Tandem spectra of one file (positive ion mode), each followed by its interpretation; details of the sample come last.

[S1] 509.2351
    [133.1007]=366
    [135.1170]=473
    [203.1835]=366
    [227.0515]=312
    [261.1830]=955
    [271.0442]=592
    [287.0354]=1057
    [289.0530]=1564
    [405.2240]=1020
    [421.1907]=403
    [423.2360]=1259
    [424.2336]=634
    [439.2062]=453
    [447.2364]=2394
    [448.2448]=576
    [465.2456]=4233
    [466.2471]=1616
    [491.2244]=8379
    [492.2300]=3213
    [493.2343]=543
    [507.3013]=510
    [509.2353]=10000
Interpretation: Best ion formula, uncertain: C24H38NaO10+. Confidence 0.67. Elutes at 5.1 min.
Assigned peaks: 133.1007: C10H13+ | 135.1170: C10H15+ | 261.1830: C15H26NaO2+ | 289.0530: C9H14NaO9+ | 405.2240: C21H34NaO6+ (C3H4O4 lost) | 423.2360: C21H36NaO7+ (C3H2O3 lost) | 447.2364: C23H36NaO7+ (CH2O3 lost) | 465.2456: C23H38NaO8+ (CO2 lost) | 491.2244: C24H36NaO9+ (H2O lost) | 509.2353: precursor

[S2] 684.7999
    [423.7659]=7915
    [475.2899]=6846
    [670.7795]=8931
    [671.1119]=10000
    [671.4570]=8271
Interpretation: Likely inorganic or metal-containing ion. A better scan would help confirm this. Confidence 0.77. Elutes at 12.0 min.

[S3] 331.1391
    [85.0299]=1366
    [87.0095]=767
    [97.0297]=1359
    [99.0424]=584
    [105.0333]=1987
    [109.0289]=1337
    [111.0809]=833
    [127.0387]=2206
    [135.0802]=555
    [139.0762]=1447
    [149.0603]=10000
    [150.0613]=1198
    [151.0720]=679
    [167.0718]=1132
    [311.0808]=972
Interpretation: Best ion formula, uncertain: C15H23O8+. Another ion of the same compound would help confirm this. Confidence 0.80. Elutes at 4.0 min.
Assigned peaks: 105.0333: C7H5O+ | 109.0289: C6H5O2+ | 111.0809: C7H11O+ | 127.0387: C6H7O3+ | 135.0802: C9H11O+ (C6H12O7 lost) | 139.0762: C8H11O2+ (C7H12O6 lost) | 149.0603: C9H9O2+ (C6H14O6 lost)

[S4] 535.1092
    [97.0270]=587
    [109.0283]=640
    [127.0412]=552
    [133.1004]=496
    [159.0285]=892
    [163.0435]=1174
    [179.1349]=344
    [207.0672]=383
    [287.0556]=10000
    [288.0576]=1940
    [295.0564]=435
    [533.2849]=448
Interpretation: [M+H]+ of C24H22O14; a weak lead is UNII-Y21Y84KXUM, O=C(O)CC(=O)OCC1OC(Oc2c(-c3ccc(O)cc3)oc3cc(O)cc(O)c3c2=O)C(O)C(O)C1O or something close to it. Class: Flavonoids. Confidence 0.66. Elutes at 4.2 min.
Assigned peaks: 109.0283: C6H5O2+ | 133.1004: C10H13+ | 159.0285: C6H7O5+ | 287.0556: C15H11O6+
Ranked candidates for C24H22O14 [M+H]+: UNII-Y21Y84KXUM, O=C(O)CC(=O)OCC1OC(Oc2c(-c3ccc(O)cc3)oc3cc(O)cc(O)c3c2=O)C(O)C(O)C1O 66% | not listed 34%

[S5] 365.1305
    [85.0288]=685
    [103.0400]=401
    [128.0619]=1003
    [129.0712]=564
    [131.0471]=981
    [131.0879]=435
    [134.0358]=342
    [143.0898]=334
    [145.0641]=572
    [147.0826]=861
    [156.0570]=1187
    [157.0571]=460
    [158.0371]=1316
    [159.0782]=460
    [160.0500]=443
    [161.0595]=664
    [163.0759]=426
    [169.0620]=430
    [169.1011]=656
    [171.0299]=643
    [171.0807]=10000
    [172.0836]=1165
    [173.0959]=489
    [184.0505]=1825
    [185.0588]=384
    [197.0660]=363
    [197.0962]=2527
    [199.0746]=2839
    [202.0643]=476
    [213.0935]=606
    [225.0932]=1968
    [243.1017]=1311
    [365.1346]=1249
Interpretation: Fragments with one fitting formula: 169.1011 C13H13+, 85.0288 C4H5O2+. Elutes at 4.5 min.

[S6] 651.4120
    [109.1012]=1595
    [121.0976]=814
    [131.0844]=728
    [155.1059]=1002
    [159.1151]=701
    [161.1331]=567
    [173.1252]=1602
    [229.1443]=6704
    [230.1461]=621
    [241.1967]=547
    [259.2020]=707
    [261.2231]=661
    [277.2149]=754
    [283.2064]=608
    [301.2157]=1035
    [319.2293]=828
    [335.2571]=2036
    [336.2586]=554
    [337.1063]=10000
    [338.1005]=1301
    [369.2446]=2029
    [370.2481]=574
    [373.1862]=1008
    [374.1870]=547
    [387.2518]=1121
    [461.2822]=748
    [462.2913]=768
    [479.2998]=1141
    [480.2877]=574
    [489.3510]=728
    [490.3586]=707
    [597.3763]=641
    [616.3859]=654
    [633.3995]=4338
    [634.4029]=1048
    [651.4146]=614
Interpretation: Losses from the precursor: H2O to 633.3995. Fragments with one fitting formula: 161.1331 C12H17+, 109.1012 C8H13+. Candidate ion formulas, none certain: C37H55N4O6+ (score 0.12, explains 91%). Elutes at 8.0 min.

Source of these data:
Source given for the study: food metagenome
Mass spectrometer: maXis
Food category: food_source_plant
Material: Basil_raw
Setting: solid material, frozen
Extract: ethanol-water (19:1)
Method: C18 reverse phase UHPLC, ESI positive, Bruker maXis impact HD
Dataset: GFOP - Food - Beverage - Data set 1
